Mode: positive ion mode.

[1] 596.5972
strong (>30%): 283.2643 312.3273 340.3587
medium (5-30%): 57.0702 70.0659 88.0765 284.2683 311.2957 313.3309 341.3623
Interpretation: Ion formula C38H78NO3+; adduct and structure open. A better scan would help confirm this. tR 16.9 min.

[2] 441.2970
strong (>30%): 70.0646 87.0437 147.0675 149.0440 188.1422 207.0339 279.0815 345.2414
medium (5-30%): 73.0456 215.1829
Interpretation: By mass alone: 149.0440 C5H9O5+, 87.0437 C4H7O2+, 70.0646 C4H8N+. Often a marker: 70.0646 (proline immonium); isomers are possible. Formula: undetermined. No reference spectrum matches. tR 16.9 min.

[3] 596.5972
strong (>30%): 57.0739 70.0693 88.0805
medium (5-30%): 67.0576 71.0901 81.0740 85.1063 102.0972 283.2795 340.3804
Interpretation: Ion formula C38H78NO3+; adduct and structure open. A better scan would help confirm this. Some main peaks are unassigned, so the spectrum may be mixed. tR 17.0 min.

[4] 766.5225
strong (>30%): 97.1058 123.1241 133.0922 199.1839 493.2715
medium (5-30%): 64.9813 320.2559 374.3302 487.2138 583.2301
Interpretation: Tentative composition C41H77KNO9+. This ion alone may not settle the call. tR 17.0 min.

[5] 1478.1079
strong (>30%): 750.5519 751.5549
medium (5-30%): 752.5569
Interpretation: Ion formula C82H154N2NaO18+; adduct and structure open. This ion alone may not settle the call. Some main peaks are unassigned, so the spectrum may be mixed. tR 17.0 min.

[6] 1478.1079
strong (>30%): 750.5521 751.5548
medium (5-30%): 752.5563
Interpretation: Ion formula C82H154N2NaO18+; adduct and structure open. This ion alone may not settle the call. Some main peaks are unassigned, so the spectrum may be mixed. tR 17.0 min.

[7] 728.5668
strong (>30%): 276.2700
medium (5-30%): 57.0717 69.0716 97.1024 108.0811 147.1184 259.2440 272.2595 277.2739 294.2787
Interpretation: Ion formula C41H78NO9+; adduct and structure open. A better scan would help confirm this. tR 17.0 min.

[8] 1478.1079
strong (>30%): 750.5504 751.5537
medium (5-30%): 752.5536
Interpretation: Ion formula C82H154N2NaO18+; adduct and structure open. This ion alone may not settle the call. Some main peaks are unassigned, so the spectrum may be mixed. tR 17.0 min.

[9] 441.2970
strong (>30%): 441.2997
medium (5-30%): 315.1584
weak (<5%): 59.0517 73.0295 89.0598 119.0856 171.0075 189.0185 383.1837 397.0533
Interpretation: By mass alone: 119.0856 C9H11+, 89.0598 C4H9O2+. Formula: undetermined. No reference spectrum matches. tR 17.1 min.

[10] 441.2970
strong (>30%): 59.0486 [C3H7O+] 73.0284 [C3H5O2+] 85.0992 87.0238 89.0587 91.0523 119.0841 146.0826 362.1823
medium (5-30%): 171.0044
Interpretation: Likely formula C26H42O4 ([M+Na]+, ion C26H42NaO4+). Class: Benzene and substituted derivatives. A better scan would help confirm this. tR 17.1 min.
Chance of each structure for C26H42O4 [M+Na]+: 24% Diisononyl phthalate, CC(C)CCCCCCOC(=O)c1ccccc1C(=O)OCCCCCCC(C)C; 4% Dinonyl phthalate, CCCCCCCCCOC(=O)c1ccccc1C(=O)OCCCCCCCCC; 3% Di(2,6-dimethyl-4-heptyl) phthalate, CC(C)CC(CC(C)C)OC(=O)c1ccccc1C(=O)OC(CC(C)C)CC(C)C; 3% CCC(C)CCCCCOC(=O)c1ccccc1C(=O)OCC(C)CCC(C)CC; 3% Bis(3,5,5-trimethylhexyl) phthalate, CC(CCOC(=O)c1ccccc1C(=O)OCCC(C)CC(C)(C)C)CC(C)(C)C; 63% something else

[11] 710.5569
strong (>30%): 55.0541 [C4H7+] 61.0279 [C2H5O2+] 67.0547 [C5H7+] 79.0532 [C6H7+] 81.0692 [C6H9+] 82.0649 [C5H8N+] 95.0849 [C7H11+] 108.0812 [C7H10N+] 109.1019 [C8H13+] 276.2686 [C19H34N+]
Interpretation: Tentative composition C41H76NO8+. A better scan would help confirm this. tR 17.1 min.

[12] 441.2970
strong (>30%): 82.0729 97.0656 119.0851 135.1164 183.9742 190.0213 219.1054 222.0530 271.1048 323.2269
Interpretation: Tentative composition C26H42NaO4+. A better scan would help confirm this. Some main peaks are unassigned, so the spectrum may be mixed. tR 17.1 min.

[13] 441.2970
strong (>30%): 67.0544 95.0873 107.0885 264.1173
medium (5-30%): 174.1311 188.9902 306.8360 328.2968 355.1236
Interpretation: Tentative composition C26H42NaO4+. A better scan would help confirm this. Some main peaks are unassigned, so the spectrum may be mixed. tR 17.1 min.

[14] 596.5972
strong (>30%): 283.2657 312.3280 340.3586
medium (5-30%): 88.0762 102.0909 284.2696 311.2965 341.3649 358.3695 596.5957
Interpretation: Tentative composition C38H78NO3+. tR 17.1 min.

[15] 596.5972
strong (>30%): 596.5966 [C38H78NO3+ precursor]
medium (5-30%): 97.0990 283.2631 [C18H35O2+] 340.3571 [C22H46NO+]
weak (<5%): 70.0645 [C4H8N+] 270.2725 312.3250 [C20H42NO+] 332.3425 341.3615 357.3322
Interpretation: Tentative composition C38H78NO3+. tR 17.1 min.

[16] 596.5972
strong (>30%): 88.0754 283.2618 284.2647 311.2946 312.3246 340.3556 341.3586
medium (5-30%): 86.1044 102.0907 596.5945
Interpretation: Ion formula C38H78NO3+; adduct and structure open. tR 17.1 min.

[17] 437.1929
strong (>30%): 437.1920 [C24H30NaO6+ precursor]
weak (<5%): 133.0862 161.1056 189.0179 315.1592 [C19H23O4+] 320.1140 341.1580 379.1884 [C22H28NaO4+ (C2H2O2 lost)] 391.2020 434.7554
Interpretation: Tentatively Eplerenone, COC(=O)C1CC2=CC(=O)CCC2(C)C23OC2CC2(C)C(CCC24CCC(=O)O4)C13 (C24H30O6, [M+Na]+). Class: Prenol lipids. A better scan would help confirm this. tR 17.1 min.
Chance of each structure for C24H30O6 [M+Na]+: 51% Eplerenone, COC(=O)C1CC2=CC(=O)CCC2(C)C23OC2CC2(C)C(CCC24CCC(=O)O4)C13; 49% something else

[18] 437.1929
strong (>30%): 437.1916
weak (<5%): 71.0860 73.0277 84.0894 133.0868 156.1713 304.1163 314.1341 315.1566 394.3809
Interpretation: Tentative composition C24H30NaO6+. A better scan would help confirm this. tR 17.2 min.

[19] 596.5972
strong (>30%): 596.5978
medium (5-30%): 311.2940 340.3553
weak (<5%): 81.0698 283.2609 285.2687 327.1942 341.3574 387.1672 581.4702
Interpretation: Ion formula C38H78NO3+; adduct and structure open. A better scan would help confirm this. tR 17.2 min.

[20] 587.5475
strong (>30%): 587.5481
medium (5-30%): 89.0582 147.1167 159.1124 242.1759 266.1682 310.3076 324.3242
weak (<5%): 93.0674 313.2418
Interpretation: By mass alone: 159.1124 C7H15N2O2+, 147.1167 C11H15+. Formula: undetermined. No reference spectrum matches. tR 17.2 min.

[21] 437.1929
strong (>30%): 437.1947 [C24H30NaO6+ precursor]
medium (5-30%): 89.0595
weak (<5%): 99.1160 [C7H15+] 133.0840 185.1313 [C14H17+] 226.2174 309.1848 [C21H25O2+] 359.3331 365.2130 384.3236
Interpretation: Tentatively Eplerenone, COC(=O)C1CC2=CC(=O)CCC2(C)C23OC2CC2(C)C(CCC24CCC(=O)O4)C13 (C24H30O6, [M+Na]+). Class: Prenol lipids. A better scan would help confirm this. tR 17.2 min.
Chance of each structure for C24H30O6 [M+Na]+: 51% Eplerenone, COC(=O)C1CC2=CC(=O)CCC2(C)C23OC2CC2(C)C(CCC24CCC(=O)O4)C13; 49% something else

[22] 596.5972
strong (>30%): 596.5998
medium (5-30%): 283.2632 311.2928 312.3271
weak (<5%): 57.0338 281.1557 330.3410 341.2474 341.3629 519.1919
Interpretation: Ion formula C38H78NO3+; adduct and structure open. A better scan would help confirm this. tR 17.2 min.

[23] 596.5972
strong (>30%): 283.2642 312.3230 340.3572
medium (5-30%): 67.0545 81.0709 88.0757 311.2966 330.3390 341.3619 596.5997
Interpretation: Ion formula C38H78NO3+; adduct and structure open. A better scan would help confirm this. tR 17.2 min.

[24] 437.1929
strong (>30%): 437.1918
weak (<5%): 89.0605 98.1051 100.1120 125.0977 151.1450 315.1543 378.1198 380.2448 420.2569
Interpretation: Tentative composition C24H30NaO6+. A better scan would help confirm this. tR 17.2 min.

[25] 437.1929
strong (>30%): 437.1919 [C24H30NaO6+ precursor]
weak (<5%): 73.0655 [C4H9O+] 107.0821 303.1216 [C17H19O5+] 315.1532 325.0180 339.0978 384.3195 385.3045 424.7671
Interpretation: Tentatively Eplerenone, COC(=O)C1CC2=CC(=O)CCC2(C)C23OC2CC2(C)C(CCC24CCC(=O)O4)C13 (C24H30O6, [M+Na]+). Class: Prenol lipids. A better scan would help confirm this. tR 17.2 min.
Chance of each structure for C24H30O6 [M+Na]+: 51% Eplerenone, COC(=O)C1CC2=CC(=O)CCC2(C)C23OC2CC2(C)C(CCC24CCC(=O)O4)C13; 49% something else

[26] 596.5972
strong (>30%): 283.2619 [C18H35O2+] 340.3569 [C22H46NO+]
medium (5-30%): 55.0536 [C4H7+] 57.0696 [C4H9+] 85.0997 284.2642 311.2948 [C20H39O2+] 312.3250 [C20H42NO+] 341.3566 596.6018 [C38H78NO3+ precursor]
Interpretation: Tentative composition C38H78NO3+. tR 17.3 min.

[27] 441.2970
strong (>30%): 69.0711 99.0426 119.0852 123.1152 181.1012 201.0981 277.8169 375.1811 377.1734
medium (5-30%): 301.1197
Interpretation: Tentative composition C26H42NaO4+. A better scan would help confirm this. tR 17.3 min.

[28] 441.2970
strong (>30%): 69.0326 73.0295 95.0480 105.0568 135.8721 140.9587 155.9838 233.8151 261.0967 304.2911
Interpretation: Tentative composition C26H42NaO4+. A better scan would help confirm this. Some main peaks are unassigned, so the spectrum may be mixed. tR 17.3 min.

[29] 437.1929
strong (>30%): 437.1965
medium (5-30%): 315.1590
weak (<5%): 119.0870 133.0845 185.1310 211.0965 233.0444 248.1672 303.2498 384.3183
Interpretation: Formula: undetermined. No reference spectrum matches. tR 17.3 min.

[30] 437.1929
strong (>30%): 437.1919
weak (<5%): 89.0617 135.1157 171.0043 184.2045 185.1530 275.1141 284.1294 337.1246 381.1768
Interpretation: Tentative composition C24H30NaO6+. A better scan would help confirm this. tR 17.3 min.

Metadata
Organism: Tolypocladium inflatum
Instrument: 6545 Q-TOF LC/MS
Preparation in this study: Fungal extracts were prefractionated and further separated by HPLC; fractions analysed on an Agilent 6545 Q-TOF LC/MS.
Dataset: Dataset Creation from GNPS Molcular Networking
